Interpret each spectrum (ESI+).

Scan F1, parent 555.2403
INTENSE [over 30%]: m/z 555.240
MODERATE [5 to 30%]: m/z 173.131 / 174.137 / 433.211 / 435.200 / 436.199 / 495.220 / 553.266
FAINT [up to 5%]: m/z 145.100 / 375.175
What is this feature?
Best ion formula, uncertain: C25H40NaO12+. This scan alone may not settle the call. (p = 0.79). RT = 309 s.
Peaks:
  m/z 433.211 C20H33O10+
  m/z 435.200 C21H32NaO8+
  m/z 495.220 C23H36NaO10+ loss of C2H4O2
  m/z 555.240 C25H40NaO12+ precursor

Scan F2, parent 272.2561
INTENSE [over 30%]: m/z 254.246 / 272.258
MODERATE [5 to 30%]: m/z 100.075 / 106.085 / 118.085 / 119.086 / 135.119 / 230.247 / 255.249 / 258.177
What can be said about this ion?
Losses from the precursor: H2O to 254.246. Formula: undetermined. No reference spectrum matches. RT = 309 s

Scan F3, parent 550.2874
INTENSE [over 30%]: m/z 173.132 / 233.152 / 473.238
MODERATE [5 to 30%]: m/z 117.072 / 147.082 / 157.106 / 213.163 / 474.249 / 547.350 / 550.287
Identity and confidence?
Best ion formula, uncertain: C25H44NO12+. This scan alone may not settle the call. (p = 0.87). RT = 309 s.
Peaks:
  m/z 147.082 C10H11O+
  m/z 173.132 C13H17+
  m/z 473.238 C23H37O10+ loss of C2H7NO2
  m/z 474.249 C23H38O10+•
  m/z 550.287 C25H44NO12+ precursor

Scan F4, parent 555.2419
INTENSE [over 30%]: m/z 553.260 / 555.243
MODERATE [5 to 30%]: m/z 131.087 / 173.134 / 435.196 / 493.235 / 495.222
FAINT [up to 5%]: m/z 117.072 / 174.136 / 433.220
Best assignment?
Best ion formula, uncertain: C25H40NaO12+. This scan alone may not settle the call. RT = 310 s

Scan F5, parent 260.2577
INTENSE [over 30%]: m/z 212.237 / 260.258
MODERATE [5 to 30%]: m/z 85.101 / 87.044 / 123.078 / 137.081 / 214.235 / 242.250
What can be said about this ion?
Best ion formula, uncertain: C15H34NO2+. (p = 0.51). RT = 310 s.
Peaks:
  m/z 85.101 C6H13+
  m/z 87.044 C4H7O2+
  m/z 212.237 C14H30N+ loss of CH4O2
  m/z 242.250 C15H32NO+ loss of H2O
  m/z 260.258 C15H34NO2+ precursor
Chance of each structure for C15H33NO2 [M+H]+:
  14% 3-(dodecylamino)propane-1,2-diol, CCCCCCCCCCCCNCC(O)CO
  86% none of these

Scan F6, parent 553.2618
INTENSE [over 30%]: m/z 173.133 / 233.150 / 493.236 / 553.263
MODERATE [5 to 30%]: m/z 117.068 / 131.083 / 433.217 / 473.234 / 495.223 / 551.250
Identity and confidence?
Ion formula C26H42NaO11+; adduct and structure open. This scan alone may not settle the call. RT = 311 s

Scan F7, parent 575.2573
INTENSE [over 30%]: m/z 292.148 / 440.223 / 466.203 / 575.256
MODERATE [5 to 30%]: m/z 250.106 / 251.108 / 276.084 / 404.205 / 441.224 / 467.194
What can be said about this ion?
C33H36FN2O6+; most likely C33H35FN2O6 as [M+H]+. No structure assigned. (p = 0.83). RT = 311 s.
Peaks:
  m/z 276.084 C18H11FNO+
  m/z 404.205 C26H27FNO2+
  m/z 467.194 C30H26FNO3+•
  m/z 575.256 C33H36FN2O6+ precursor
Chance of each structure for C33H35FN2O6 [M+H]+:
  30% ortho-Hydroxyatorvastatin, CC(C)c1c(C(=O)Nc2ccccc2O)c(-c2ccccc2)c(-c2ccc(F)cc2)n1CCC(O)CC(O)CC(=O)O
  27% para-Hydroxyatorvastatin, CC(C)c1c(C(=O)Nc2ccc(O)cc2)c(-c2ccccc2)c(-c2ccc(F)cc2)n1CCC(O)CC(O)CC(=O)O
  7% CC(C)c1c(C(=O)Nc2cccc(O)c2)c(-c2ccccc2)c(-c2ccc(F)cc2)n1CCC(O)CC(O)CC(=O)O
  36% none of these

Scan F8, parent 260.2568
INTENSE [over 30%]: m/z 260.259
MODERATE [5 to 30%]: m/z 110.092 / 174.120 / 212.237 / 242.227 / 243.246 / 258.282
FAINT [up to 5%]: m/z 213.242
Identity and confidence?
Best ion formula, uncertain: C15H34NO2+. This scan alone may not settle the call. RT = 312 s

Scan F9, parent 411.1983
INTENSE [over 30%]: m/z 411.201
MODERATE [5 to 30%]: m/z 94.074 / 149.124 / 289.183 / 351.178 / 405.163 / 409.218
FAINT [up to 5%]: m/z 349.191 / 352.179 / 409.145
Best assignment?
Ion formula C19H32NaO8+; adduct and structure open. This scan alone may not settle the call. RT = 312 s

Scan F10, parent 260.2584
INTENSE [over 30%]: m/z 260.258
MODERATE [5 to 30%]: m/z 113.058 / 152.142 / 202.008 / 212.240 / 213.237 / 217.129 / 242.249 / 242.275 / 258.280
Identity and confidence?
Best ion formula, uncertain: C15H34NO2+. RT = 313 s

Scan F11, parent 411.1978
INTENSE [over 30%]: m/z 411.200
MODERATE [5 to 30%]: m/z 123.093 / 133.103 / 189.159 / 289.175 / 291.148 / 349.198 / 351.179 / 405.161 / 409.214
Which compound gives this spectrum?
Ion formula C19H32NaO8+; adduct and structure open. This scan alone may not settle the call. RT = 313 s

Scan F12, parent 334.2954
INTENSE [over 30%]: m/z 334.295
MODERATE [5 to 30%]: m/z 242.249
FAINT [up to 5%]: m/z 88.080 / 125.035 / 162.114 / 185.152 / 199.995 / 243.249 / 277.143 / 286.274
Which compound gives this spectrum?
Best ion formula, uncertain: C18H40NO4+. This scan alone may not settle the call. (p = 0.81). RT = 316 s.
Peaks:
  m/z 162.114 C7H16NO3+
  m/z 242.249 C15H32NO+ loss of C3H8O3
  m/z 286.274 C17H36NO2+ loss of CH4O2
  m/z 334.295 C18H40NO4+ precursor

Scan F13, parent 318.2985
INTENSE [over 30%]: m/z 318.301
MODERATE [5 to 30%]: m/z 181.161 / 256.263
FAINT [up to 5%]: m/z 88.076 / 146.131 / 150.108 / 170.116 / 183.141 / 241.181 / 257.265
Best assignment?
Best ion formula, uncertain: C18H40NO3+. This scan alone may not settle the call. (p = 0.87). RT = 316 s.
Peaks:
  m/z 88.076 C4H10NO+
  m/z 256.263 C16H34NO+ loss of C2H6O2
  m/z 318.301 C18H40NO3+ precursor

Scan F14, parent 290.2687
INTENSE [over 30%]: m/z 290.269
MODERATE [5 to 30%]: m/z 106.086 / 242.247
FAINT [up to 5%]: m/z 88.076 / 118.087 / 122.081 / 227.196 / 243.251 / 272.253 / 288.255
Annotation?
Best ion formula, uncertain: C16H36NO3+. This scan alone may not settle the call. RT = 317 s

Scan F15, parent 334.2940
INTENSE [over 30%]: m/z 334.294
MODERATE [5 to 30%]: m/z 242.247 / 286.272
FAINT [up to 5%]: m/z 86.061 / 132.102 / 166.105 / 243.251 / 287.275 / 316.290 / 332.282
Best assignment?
Best ion formula, uncertain: C18H40NO4+. This scan alone may not settle the call. RT = 317 s

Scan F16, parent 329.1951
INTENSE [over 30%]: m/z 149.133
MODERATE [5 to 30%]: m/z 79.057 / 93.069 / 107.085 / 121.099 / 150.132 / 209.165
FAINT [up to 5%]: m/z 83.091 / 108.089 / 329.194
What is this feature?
C17H29O6+; most likely C17H28O6 as [M+H]+. No structure assigned. This scan alone may not settle the call. (p = 0.88). RT = 317 s.
Peaks:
  m/z 149.133 C11H17+
  m/z 329.194 C17H29O6+ precursor

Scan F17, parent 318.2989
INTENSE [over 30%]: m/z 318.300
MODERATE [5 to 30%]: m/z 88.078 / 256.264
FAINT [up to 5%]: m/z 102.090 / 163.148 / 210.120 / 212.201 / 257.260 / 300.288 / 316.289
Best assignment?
Ion formula C18H40NO3+; adduct and structure open. This scan alone may not settle the call. (p = 0.93). RT = 317 s.
Peaks:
  m/z 163.148 C12H19+
  m/z 256.264 C16H34NO+ loss of C2H6O2
  m/z 318.300 C18H40NO3+ precursor

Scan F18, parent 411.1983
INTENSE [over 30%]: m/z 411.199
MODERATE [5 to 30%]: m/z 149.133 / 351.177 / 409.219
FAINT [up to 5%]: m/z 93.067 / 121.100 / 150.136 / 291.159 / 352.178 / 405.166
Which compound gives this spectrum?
Ion formula C19H32NaO8+; adduct and structure open. This scan alone may not settle the call. RT = 318 s

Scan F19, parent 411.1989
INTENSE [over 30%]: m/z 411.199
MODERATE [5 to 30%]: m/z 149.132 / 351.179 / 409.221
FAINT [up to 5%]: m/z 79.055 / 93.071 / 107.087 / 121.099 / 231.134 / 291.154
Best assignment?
Best ion formula, uncertain: C19H32NaO8+. This scan alone may not settle the call. (p = 0.87). RT = 319 s.
Peaks:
  m/z 79.055 C6H7+
  m/z 107.087 C8H11+
  m/z 351.179 C17H28NaO6+ loss of C2H4O2
  m/z 411.199 C19H32NaO8+ precursor

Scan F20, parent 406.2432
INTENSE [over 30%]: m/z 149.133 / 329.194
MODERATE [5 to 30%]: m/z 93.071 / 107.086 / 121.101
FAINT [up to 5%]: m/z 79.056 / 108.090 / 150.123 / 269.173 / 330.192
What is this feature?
Best ion formula, uncertain: C19H36NO8+. This scan alone may not settle the call. (p = 0.83). RT = 319 s.
Peaks:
  m/z 107.086 C8H11+
  m/z 121.101 C9H13+
  m/z 149.133 C11H17+
  m/z 330.192 C16H28NO6+ loss of C3H8O2

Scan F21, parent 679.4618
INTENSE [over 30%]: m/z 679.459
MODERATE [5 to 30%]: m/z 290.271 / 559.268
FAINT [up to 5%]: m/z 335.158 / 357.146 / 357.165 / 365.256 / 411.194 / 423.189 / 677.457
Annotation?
Best ion formula, uncertain: C33H68NaO12+. This ion alone may not settle the call. RT = 319 s

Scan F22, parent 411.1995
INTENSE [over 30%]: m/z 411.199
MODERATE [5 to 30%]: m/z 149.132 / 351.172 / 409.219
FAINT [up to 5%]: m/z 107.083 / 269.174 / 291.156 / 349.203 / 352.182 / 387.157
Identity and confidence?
Best ion formula, uncertain: C19H32NaO8+. RT = 320 s

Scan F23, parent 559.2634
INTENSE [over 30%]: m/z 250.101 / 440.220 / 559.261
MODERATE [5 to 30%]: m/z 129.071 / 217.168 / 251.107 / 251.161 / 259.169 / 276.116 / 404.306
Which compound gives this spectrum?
Best ion formula, uncertain: C33H36FN2O5+. (p = 0.69). RT = 320 s.
Peaks:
  m/z 251.161 C10H23N2O5+
  m/z 259.169 C17H23O2+
  m/z 559.261 C33H36FN2O5+ precursor

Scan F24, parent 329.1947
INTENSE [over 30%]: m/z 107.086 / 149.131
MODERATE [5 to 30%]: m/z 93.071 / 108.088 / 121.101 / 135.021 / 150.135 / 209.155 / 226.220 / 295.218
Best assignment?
Best ion formula, uncertain: C17H29O6+. This scan alone may not settle the call. RT = 320 s

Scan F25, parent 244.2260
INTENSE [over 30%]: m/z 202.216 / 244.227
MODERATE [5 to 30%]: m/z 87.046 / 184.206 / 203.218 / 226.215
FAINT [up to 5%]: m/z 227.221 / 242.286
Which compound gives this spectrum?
C14H30NO2+; most likely C14H29NO2 as [M+H]+. No structure assigned. This scan alone may not settle the call. (p = 0.84). RT = 320 s.
Peaks:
  m/z 184.206 C12H26N+ loss of C2H4O2
  m/z 202.216 C12H28NO+ loss of C2H2O
  m/z 244.227 C14H30NO2+ precursor
Chance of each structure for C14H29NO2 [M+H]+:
  23% N-lauroylethanolamine, CCCCCCCCCCCC(=O)NCCO
  77% none of these

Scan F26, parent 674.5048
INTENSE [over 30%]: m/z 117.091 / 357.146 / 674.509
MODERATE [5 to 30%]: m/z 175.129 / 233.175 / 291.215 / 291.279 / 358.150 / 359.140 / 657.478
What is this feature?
Best ion formula, uncertain: C33H72NO12+. This scan alone may not settle the call. RT = 321 s

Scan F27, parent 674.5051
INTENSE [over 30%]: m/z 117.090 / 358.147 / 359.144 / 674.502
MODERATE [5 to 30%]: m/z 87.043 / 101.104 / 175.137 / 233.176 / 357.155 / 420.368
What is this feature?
By mass alone: 87.043 C4H7O2+. Formula: undetermined. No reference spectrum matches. RT = 321 s

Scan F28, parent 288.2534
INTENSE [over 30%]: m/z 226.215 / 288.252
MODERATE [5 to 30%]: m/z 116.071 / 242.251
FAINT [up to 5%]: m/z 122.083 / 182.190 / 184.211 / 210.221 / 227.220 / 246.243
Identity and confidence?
Ion formula C16H34NO3+; adduct and structure open. This scan alone may not settle the call. RT = 322 s

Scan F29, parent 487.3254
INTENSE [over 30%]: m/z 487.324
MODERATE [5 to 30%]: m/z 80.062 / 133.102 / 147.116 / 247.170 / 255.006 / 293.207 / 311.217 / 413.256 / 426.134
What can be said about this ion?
By mass alone: 133.102 C10H13+. Formula: undetermined. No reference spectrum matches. RT = 323 s

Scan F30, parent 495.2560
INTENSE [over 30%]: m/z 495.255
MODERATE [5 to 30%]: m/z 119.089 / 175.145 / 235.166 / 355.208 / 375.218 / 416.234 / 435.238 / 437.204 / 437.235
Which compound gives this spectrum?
Best ion formula, uncertain: C24H40NaO9+. This scan alone may not settle the call. RT = 324 s

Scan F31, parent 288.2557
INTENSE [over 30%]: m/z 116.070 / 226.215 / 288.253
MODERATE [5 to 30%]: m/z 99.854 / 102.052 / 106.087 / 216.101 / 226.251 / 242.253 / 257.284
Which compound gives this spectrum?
By mass alone: 106.087 C4H12NO2+. Formula: undetermined. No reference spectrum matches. RT = 324 s

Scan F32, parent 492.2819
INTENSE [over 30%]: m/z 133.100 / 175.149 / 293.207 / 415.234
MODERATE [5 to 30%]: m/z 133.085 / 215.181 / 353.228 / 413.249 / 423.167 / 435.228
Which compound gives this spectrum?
Ion formula C23H42NO10+; adduct and structure open. This scan alone may not settle the call. RT = 324 s

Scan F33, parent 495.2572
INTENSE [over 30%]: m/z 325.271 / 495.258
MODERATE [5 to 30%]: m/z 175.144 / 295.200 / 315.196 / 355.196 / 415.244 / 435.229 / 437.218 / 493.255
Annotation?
Best ion formula, uncertain: C26H39O9+. This scan alone may not settle the call. RT = 325 s

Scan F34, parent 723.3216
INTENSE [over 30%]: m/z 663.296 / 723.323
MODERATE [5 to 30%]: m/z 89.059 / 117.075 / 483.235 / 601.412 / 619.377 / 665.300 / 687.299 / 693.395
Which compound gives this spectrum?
Best ion formula, uncertain: C34H52NaO15+. This scan alone may not settle the call. RT = 325 s

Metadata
Species: Homo sapiens
Instrument: maXis impact HD
Method: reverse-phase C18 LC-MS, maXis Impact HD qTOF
Material: stool (fecal swab)
Extract: 90% ethanol-water
Project: American Gut Phase 1 - Metabolomics
Tags: human, stool, fecal, metabolome
